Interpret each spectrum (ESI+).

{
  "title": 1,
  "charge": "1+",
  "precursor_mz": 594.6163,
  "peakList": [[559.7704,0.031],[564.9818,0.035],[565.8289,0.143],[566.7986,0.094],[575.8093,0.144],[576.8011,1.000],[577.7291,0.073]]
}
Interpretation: Ion formula C39H80NO2+; adduct and structure open. This scan alone may not settle the call. RT 3995 s.

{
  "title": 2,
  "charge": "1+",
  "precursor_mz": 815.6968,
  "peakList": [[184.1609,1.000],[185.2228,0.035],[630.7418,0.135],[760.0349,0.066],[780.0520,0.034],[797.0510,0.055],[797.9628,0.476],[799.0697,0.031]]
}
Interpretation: Ion formula C47H96N2O6P+; adduct and structure open. This scan alone may not settle the call. Much of the strong signal is not assigned to this ion. RT 3997 s.

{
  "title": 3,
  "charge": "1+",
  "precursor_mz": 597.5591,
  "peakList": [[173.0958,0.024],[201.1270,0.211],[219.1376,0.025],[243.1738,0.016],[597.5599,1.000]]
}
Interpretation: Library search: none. Ranked ion formulas (unconfirmed): C41H73O2+ (score 0.89, explains 100%). The first would be C41H72O2 as [M+H]+. If C41H73O2+: fragments: 243.1738 C17H23O+, 219.1376 C14H19O2+, 201.1270 C14H17O+, 173.0958 C12H13O+. RT 3998 s.

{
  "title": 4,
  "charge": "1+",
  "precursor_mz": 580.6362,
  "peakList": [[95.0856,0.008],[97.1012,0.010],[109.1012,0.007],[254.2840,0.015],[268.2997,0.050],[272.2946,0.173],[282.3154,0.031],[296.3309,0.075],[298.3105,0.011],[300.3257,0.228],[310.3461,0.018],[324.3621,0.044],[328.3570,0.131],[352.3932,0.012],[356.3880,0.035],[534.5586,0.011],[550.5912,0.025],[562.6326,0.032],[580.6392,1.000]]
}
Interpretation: C39H82NO+; most likely C39H81NO as [M+H]+. No structure assigned. Estimated probability 0.71. RT 4001 s.
Peak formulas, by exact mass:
97.1012 C7H13+
254.2840 C17H36N+
268.2997 C18H38N+
272.2946 C17H38NO+
282.3154 C19H40N+
296.3309 C20H42N+
298.3105 C19H40NO+
300.3257 C19H42NO+
310.3461 C21H44N+
324.3621 C22H46N+
328.3570 C21H46NO+
352.3932 C24H50N+
356.3880 C23H50NO+
550.5912 C37H76NO+ loss of C2H6
580.6392 precursor

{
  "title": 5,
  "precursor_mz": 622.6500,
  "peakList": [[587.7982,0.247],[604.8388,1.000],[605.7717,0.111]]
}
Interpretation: Ion formula C41H84NO2+; adduct and structure open. This scan alone may not settle the call. RT 4003 s.

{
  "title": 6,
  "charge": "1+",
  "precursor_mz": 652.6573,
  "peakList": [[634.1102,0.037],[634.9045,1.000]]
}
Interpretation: Ion formula probably C42H86NO3+. RT 4004 s.

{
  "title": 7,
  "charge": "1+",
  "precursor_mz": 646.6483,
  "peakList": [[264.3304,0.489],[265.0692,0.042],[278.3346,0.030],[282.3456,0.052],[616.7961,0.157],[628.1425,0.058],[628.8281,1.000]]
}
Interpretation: Ion formula probably C43H84NO2+. This scan alone may not settle the call. Much of the strong signal is not assigned to this ion. RT 4004 s.

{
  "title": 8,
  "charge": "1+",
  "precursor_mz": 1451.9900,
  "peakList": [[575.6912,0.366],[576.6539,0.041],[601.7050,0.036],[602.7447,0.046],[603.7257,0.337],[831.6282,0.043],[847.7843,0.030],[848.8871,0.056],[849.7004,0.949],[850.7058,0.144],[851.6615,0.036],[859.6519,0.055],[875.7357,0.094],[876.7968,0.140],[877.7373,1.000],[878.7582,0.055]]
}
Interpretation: Ion formula probably C79H146NaO17P2+. This scan alone may not settle the call. Much of the strong signal is not assigned to this ion. RT 4004 s.

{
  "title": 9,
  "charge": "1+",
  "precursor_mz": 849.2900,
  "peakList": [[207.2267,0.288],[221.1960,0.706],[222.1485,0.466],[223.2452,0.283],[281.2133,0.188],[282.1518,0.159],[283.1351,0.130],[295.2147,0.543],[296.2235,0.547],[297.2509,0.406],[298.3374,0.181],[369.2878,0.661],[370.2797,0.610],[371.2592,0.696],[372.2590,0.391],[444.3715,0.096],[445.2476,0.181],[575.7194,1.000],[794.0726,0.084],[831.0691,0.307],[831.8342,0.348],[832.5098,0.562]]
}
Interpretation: Likely siloxane background ion. This scan alone may not settle the call. Estimated probability 0.93. RT 4006 s.

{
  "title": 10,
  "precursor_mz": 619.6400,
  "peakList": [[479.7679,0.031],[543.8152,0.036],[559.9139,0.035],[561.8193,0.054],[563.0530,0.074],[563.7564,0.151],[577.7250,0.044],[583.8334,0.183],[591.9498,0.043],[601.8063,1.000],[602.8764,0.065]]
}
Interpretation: Ion formula C42H83O2+; adduct and structure open. This scan alone may not settle the call. RT 4011 s.

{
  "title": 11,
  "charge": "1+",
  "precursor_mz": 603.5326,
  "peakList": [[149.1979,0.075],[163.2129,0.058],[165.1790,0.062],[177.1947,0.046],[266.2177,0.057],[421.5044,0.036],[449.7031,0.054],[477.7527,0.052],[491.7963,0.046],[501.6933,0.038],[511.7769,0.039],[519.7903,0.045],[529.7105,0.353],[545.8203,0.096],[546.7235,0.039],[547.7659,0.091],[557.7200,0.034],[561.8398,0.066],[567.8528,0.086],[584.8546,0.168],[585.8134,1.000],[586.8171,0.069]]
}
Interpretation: Ion formula C39H71O4+; adduct and structure open. This scan alone may not settle the call. RT 4013 s.

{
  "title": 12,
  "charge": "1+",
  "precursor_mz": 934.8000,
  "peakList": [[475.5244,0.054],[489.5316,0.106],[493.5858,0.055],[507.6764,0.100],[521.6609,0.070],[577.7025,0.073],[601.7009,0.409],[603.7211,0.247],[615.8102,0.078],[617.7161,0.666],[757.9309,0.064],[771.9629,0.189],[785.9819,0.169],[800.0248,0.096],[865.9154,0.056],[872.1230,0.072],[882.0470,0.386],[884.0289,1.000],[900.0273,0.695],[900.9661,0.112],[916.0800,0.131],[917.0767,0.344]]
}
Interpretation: Ion formula probably C57H108NO8+. This scan alone may not settle the call. Much of the strong signal is not assigned to this ion. RT 4016 s.

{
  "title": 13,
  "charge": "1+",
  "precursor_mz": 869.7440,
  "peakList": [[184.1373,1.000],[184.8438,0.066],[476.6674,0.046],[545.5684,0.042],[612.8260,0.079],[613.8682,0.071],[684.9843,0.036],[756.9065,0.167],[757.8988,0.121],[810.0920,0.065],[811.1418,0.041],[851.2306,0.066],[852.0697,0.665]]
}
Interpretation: Likely the lipid SM 46:2;O2 (C51H101N2O6P, [M+H]+). This scan alone may not settle the call. Estimated probability 0.70. RT 4019 s.
Peak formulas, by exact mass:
545.5684 C38H73O+

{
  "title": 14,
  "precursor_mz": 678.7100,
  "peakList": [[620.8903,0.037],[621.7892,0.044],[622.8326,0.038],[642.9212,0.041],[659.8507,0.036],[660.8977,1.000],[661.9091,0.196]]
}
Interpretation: Likely inorganic or metal-containing ion. This scan alone may not settle the call. Estimated probability 0.78. RT 4019 s.

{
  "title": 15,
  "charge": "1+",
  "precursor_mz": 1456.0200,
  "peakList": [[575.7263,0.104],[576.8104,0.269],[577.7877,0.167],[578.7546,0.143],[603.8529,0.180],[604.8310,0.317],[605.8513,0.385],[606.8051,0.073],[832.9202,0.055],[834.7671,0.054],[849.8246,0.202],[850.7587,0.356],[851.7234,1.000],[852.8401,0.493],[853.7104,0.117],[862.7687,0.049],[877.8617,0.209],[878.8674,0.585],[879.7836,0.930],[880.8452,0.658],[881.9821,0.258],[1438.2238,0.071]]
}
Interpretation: Ion formula probably C81H149O17P2+. This ion alone may not settle the call. Much of the strong signal is not assigned to this ion. RT 4020 s.

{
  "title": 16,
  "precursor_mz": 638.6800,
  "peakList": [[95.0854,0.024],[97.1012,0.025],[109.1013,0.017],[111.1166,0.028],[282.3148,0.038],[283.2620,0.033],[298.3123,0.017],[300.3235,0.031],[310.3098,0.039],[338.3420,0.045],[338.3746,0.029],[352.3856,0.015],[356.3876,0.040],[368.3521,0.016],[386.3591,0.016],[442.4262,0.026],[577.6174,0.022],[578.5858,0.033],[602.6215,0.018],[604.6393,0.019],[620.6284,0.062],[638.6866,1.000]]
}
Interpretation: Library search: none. No formula scored well. Fragments with one fitting formula: 111.1166 C8H15+, 109.1013 C8H13+, 97.1012 C7H13+, 95.0854 C7H11+. RT 4022 s.

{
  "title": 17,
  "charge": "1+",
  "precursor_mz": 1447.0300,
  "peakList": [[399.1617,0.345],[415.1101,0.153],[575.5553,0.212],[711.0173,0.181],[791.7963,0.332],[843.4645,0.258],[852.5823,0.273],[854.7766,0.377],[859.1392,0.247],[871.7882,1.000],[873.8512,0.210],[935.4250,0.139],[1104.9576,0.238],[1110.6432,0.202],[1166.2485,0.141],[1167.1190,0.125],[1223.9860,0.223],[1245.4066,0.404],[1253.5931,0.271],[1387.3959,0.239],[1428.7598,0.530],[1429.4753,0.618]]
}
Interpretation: Ion formula probably C79H150NO17P2+. This ion alone may not settle the call. Much of the strong signal is not assigned to this ion. RT 4025 s.

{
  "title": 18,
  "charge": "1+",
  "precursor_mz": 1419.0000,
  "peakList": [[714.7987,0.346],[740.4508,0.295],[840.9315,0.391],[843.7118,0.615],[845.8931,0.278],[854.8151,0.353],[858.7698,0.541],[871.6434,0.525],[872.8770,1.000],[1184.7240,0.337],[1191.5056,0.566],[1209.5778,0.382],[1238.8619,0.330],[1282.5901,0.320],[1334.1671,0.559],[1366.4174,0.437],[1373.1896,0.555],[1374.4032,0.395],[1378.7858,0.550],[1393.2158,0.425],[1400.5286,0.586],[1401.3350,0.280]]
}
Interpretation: Ion formula probably C77H146NO17P2+. This scan alone may not settle the call. Much of the strong signal is not assigned to this ion. RT 4028 s.

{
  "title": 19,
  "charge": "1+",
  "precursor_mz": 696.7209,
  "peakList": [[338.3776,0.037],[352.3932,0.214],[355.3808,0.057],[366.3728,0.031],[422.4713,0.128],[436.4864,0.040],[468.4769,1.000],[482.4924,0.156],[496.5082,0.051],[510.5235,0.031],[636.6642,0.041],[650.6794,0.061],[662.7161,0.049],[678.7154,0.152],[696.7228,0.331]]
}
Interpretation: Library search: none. Ranked ion formulas (unconfirmed): C45H94NO3+ (score 0.51, explains 100%). If C45H94NO3+: main product ions: 678.7154 C45H92NO2+, 650.6794 C43H88NO2+, 636.6642 C42H86NO2+, 496.5082 C32H66NO2+, 482.4924 C31H64NO2+, 468.4769 C30H62NO2+, 436.4864 C30H62N+, 422.4713 C29H60N+, 352.3932 C24H50N+. RT 4029 s.

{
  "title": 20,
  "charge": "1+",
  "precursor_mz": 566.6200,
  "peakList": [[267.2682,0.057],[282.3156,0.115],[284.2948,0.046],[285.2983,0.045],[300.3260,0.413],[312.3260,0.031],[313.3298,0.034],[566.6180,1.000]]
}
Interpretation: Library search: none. Ranked ion formulas (unconfirmed): C38H80NO+ (score 0.51, explains 80%). The first would be C38H79NO as [M+H]+. If C38H80NO+: peaks explained: 312.3260 C20H42NO+, 300.3260 C19H42NO+, 284.2948 C18H38NO+, 282.3156 C19H40N+, 267.2682 C18H35O+. RT 4029 s.

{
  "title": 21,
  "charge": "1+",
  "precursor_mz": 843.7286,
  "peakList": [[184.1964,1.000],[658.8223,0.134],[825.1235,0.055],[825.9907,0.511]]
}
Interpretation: Ion formula C49H100N2O6P+; adduct and structure open. This scan alone may not settle the call. Much of the strong signal is not assigned to this ion. RT 4031 s.

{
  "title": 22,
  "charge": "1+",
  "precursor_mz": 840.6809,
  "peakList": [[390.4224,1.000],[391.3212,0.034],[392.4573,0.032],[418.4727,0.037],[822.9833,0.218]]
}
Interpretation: Tentatively the lipid PA O-46:4 (C49H91O7P, [M+NH4]+). Estimated probability 0.51. RT 4032 s.

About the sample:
Species: Homo sapiens
Acquired on: LTQ Orbitrap Velos
Method: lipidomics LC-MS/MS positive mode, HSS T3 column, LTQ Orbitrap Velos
Time: 24 h
Material: primary human airway epithelial cells
Treatment: icMERS-CoV infection
Title: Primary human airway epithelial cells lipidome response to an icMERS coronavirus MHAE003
